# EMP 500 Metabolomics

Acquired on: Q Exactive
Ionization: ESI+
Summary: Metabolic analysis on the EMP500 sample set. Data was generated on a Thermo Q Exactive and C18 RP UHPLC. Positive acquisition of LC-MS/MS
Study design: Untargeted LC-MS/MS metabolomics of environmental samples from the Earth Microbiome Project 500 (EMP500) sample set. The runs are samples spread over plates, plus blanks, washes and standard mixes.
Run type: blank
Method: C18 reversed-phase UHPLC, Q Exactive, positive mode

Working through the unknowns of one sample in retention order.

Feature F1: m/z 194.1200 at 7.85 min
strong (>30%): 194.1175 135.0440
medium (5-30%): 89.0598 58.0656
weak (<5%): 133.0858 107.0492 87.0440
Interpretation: Ion C11H16NO2+, likely [M+H]+ of C11H15NO2; structure open. Confidence 0.84.
Peaks: 58.0656 = C3H8N+; 87.0440 = C4H7O2+; 107.0492 = C7H7O+; 135.0440 = C8H7O2+; 194.1175 = C11H16NO2+ (precursor)
Chance of each structure for C11H15NO2 [M+H]+: Butyl 4-aminobenzoate, CCCCOC(=O)c1ccc(N)cc1: 20%; pentyl pyridine-4-carboxylate, CCCCCOC(=O)c1ccncc1: 4%; other: 76%

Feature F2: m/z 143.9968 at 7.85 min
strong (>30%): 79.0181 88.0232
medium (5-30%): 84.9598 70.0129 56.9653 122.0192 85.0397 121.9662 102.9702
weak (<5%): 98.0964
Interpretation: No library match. Formula: undetermined. Low-mass fragments fit 79.0181 C5H3O+.

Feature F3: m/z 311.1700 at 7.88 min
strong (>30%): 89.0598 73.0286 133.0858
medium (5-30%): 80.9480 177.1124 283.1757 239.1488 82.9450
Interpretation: Likely O=COCCOCCOCCOCCOCCOCCO (C13H26O8, [M+H]+). Class: Carboxylic acids and derivatives. Confidence 0.71.
Peaks: 73.0286 = C3H5O2+; 89.0598 = C4H9O2+; 133.0858 = C6H13O3+; 177.1124 = C8H17O4+; 239.1488 = C10H23O6+; 283.1757 = C12H27O7+
Chance of each structure for C13H26O8 [M+H]+: O=COCCOCCOCCOCCOCCOCCO: 71%; O=C(O)CCOCCOCCOCCOCCOCCO: 3%; other: 26%

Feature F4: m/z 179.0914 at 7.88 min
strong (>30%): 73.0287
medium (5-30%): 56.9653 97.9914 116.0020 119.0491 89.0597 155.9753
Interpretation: Ion formula probably C7H15O5+. Confidence 0.63.
Peaks: 73.0287 = C3H5O2+; 89.0597 = C4H9O2+
Chance of each structure for C7H14O5 [M+H]+: 2-[2-(2-hydroxyethoxy)ethoxy]ethyl formate, O=COCCOCCOCCO: 23%; other: 77%

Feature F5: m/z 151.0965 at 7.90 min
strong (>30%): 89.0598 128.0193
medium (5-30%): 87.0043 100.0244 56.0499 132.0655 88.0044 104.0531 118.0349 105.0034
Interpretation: [M+H]+ of C6H14O4; a weak lead is Triethylene glycol, OCCOCCOCCO or something close to it. Some main peaks are unassigned, so the spectrum may be mixed.

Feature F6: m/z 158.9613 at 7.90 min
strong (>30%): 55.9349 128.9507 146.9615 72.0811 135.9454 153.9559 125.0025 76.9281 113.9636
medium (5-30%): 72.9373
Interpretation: Likely inorganic or metal-containing ion. Confidence 0.80.

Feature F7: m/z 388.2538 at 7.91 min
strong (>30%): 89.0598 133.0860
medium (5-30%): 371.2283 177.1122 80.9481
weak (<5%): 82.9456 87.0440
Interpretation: Likely Octaethylene glycol, OCCOCCOCCOCCOCCOCCOCCOCCO (C16H34O9, [M+NH4]+). Class: Organooxygen compounds. Confidence 0.89.
Peaks: 87.0440 = C4H7O2+; 89.0598 = C4H9O2+; 133.0860 = C6H13O3+; 177.1122 = C8H17O4+; 371.2283 = C16H35O9+
Chance of each structure for C16H34O9 [M+NH4]+: Octaethylene glycol, OCCOCCOCCOCCOCCOCCOCCOCCO: 89%; other: 11%

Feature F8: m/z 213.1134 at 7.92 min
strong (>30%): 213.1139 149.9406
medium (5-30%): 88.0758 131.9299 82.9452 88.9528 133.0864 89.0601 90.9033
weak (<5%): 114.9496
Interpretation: Likely inorganic or metal-containing ion. Confidence 0.80.

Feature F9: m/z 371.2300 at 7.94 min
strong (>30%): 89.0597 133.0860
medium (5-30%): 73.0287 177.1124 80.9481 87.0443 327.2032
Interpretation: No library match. Formula: undetermined. Low-mass fragments fit 133.0860 C6H13O3+, 89.0597 C4H9O2+, 87.0443 C4H7O2+, 73.0287 C3H5O2+. Possible markers: 133.0860 (polyethylene glycol unit), 89.0597 (polyethylene glycol unit).

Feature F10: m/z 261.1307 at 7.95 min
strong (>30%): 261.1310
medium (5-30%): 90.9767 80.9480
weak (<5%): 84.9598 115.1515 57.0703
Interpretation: Ion formula C10H22NaO6+; adduct and structure open. Another ion of the same compound would help confirm this.

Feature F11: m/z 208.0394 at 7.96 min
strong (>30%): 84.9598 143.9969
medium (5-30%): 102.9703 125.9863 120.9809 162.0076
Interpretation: Likely calcium adduct ion: CaC7H10N3O2+. Confidence 0.80.

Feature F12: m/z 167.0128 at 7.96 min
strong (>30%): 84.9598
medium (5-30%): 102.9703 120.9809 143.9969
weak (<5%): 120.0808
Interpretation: Likely inorganic or metal-containing ion. Confidence 0.80.

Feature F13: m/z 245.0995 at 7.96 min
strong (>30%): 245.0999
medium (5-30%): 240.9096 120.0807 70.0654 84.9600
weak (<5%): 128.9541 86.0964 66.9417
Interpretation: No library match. Formula: undetermined. Low-mass fragments fit 120.0807 C8H10N+, 86.0964 C5H12N+, 70.0654 C4H8N+. Possible markers: 120.0807 (phenylalanine immonium), 86.0964 (leucine or isoleucine immonium), 70.0654 (proline immonium).

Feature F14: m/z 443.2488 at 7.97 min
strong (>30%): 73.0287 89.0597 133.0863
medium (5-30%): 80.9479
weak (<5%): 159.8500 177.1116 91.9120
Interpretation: Ion C19H39O11+, likely [M+H]+ of C19H38O11; structure open. Confidence 0.75.
Peaks: 73.0287 = C3H5O2+; 89.0597 = C4H9O2+; 133.0863 = C6H13O3+; 177.1116 = C8H17O4+
Chance of each structure for C19H38O11 [M+H]+: O=COCCOCCOCCOCCOCCOCCOCCOCCOCCO (in silico): 17%; O=C(O)CCOCCOCCOCCOCCOCCOCCOCCOCCO: 5%; other: 78%

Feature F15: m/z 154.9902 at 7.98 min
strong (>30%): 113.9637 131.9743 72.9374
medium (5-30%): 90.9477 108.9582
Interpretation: Likely inorganic or metal-containing ion. Confidence 0.80.
